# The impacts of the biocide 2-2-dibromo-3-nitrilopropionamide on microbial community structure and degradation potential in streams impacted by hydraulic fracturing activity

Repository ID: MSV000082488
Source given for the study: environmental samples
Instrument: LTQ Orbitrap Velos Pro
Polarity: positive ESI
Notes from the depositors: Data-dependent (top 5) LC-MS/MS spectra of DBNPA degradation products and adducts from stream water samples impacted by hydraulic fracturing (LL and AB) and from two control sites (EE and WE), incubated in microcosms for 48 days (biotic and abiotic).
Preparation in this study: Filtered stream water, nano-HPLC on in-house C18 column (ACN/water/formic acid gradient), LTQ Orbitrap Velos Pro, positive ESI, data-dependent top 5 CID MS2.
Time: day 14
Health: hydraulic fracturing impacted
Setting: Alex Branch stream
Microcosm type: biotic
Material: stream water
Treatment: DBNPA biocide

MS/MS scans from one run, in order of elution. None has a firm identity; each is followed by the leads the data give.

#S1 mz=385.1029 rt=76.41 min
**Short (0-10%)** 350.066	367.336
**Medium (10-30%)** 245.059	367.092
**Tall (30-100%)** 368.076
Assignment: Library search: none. Tentative formulas, best first: C19H17N2O7+ 0.77; C17H19ClN4NaO3+ 0.16. Assuming C19H17N2O7+: fragments: 368.076 C19H14NO7+, 367.092 C19H15N2O6+, 350.066 C19H12NO6+, 245.059 C17H9O2+. Losses from the precursor: NH3 to 368.076, H2O to 367.092.

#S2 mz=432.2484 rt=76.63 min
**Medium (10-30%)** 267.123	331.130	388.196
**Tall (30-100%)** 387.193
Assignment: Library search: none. Tentative formulas, best first: C23H34N3O5+ 0.17. Losses from the precursor: C2H7N to 387.193.

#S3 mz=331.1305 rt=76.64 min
**Short (0-10%)** 181.026 [C5H10O5P+ (loss of C10H14O)]	331.130 [C15H24O6P+ precursor]
**Medium (10-30%)** 227.047 [C10H12O4P+ (loss of C5H12O2)]	231.078 [C10H16O4P+ (loss of C5H8O2)]
**Tall (30-100%)** 175.015 [C6H8O4P+ (loss of C9H16O2)]	275.068 [C11H16O6P+ (loss of C4H8)]
Assignment: Ion formula probably C15H24O6P+.
Ranked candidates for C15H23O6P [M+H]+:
- 15% CCCCOP(=O)(OCC1(CO)COC1)Oc1ccccc1 (in silico)
- 85% other

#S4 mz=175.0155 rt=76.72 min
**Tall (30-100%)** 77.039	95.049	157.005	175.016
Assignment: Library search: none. Tentative formulas, best first: C6H8O4P+ 0.58; C7H8ClO3+ 0.39. Top candidate: [M+H]+ of C6H7O4P. Assuming C6H8O4P+: fragment formulas: 157.005 C6H6O3P+, 95.049 C6H7O+, 77.039 C6H5+. Losses from the precursor: H2O to 157.005, HPO3 to 95.049, H3PO4 to 77.039.

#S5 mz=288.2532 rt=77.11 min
**Medium (10-30%)** 88.076 [C4H10NO+]	270.243 [C16H32NO2+ (loss of H2O)]	288.253 [C16H34NO3+ precursor]
**Tall (30-100%)** 106.086 [C4H12NO2+ (loss of C12H22O)]	227.200 [C14H27O2+ (loss of C2H7NO)]
Assignment: Likely Lauryl diethanolamide, CCCCCCCCCCCC(=O)N(CCO)CCO or a close isomer (C16H33NO3, [M+H]+). Likely class: Fatty Acyls.
Ranked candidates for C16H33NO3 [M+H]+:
- 43% Lauryl diethanolamide, CCCCCCCCCCCC(=O)N(CCO)CCO
- 57% other

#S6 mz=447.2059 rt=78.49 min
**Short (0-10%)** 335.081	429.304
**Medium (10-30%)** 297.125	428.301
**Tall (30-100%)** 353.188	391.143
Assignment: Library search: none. Tentative formulas, best first: C22H31N4O4S+ 0.11. Losses from the precursor: C4H8 to 391.143.

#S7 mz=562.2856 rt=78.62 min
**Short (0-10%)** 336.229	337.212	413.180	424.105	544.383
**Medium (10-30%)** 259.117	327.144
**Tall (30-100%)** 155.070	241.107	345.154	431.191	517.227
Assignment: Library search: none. Tentative formulas, best first: C26H44NO12+ 0.30. Losses from the precursor: C2H7N to 517.227.

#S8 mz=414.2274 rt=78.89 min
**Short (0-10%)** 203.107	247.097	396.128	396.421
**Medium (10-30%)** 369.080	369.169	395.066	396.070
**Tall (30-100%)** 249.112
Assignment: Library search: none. Tentative formulas, best first: C24H32NO5+ 0.31. Losses from the precursor: C2H7N to 369.169.

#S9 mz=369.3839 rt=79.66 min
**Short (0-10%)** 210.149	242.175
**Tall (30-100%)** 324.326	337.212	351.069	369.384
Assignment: Composition C23H49N2O+; not identified further.

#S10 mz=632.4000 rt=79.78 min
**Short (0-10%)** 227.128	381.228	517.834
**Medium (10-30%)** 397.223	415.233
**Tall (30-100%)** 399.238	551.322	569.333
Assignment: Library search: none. Tentative formulas, best first: C32H58NO11+ 0.31.

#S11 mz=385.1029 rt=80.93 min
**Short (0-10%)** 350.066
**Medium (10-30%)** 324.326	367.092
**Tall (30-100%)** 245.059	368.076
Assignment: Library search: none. Tentative formulas, best first: C19H17N2O7+ 0.73; C17H19ClN4NaO3+ 0.09. Top candidate: [M+H]+ of C19H16N2O7. Assuming C19H17N2O7+: fragments: 368.076 C19H14NO7+, 367.092 C19H15N2O6+, 350.066 C19H12NO6+, 245.059 C17H9O2+. Losses from the precursor: NH3 to 368.076, H2O to 367.092.

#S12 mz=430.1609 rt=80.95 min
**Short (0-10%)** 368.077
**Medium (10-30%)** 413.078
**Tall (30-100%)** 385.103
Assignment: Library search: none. Tentative formulas, best first: C21H24N3O7+ 0.09. Losses from the precursor: C2H7N to 385.103.

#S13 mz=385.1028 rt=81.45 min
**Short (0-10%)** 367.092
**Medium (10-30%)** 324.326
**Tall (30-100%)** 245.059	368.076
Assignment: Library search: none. Tentative formulas, best first: C19H17N2O7+ 0.72; C16H18FN2O8+ 0.27. Assuming C19H17N2O7+: peaks explained: 368.076 C19H14NO7+, 367.092 C19H15N2O6+, 245.059 C17H9O2+. Losses from the precursor: NH3 to 368.076.

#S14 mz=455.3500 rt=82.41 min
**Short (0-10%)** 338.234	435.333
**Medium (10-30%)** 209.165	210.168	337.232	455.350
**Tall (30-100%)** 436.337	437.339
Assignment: Ion formula probably C24H45N4O4+. The selected precursor is its M+2 isotope peak.

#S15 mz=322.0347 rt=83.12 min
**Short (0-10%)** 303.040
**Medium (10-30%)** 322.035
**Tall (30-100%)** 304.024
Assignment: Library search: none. Tentative formulas, best first: C12H13NNaO6S+ 0.13. Losses from the precursor: H2O to 304.024.

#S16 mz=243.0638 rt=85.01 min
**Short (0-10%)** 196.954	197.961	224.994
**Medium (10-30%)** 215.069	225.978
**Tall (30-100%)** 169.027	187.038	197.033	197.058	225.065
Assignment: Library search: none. No confident formula. Losses from the precursor: CO to 215.069, CH2O2 to 197.058.

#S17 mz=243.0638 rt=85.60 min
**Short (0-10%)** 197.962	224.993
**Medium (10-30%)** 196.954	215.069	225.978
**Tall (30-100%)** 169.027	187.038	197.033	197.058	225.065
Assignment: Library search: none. No confident formula. Losses from the precursor: CO to 215.069, CH2O2 to 197.058.

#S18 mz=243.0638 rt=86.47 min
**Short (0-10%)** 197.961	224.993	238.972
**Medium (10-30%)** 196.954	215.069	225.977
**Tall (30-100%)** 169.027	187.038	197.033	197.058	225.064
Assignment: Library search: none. No confident formula. Losses from the precursor: CO to 215.069, CH2O2 to 197.058.
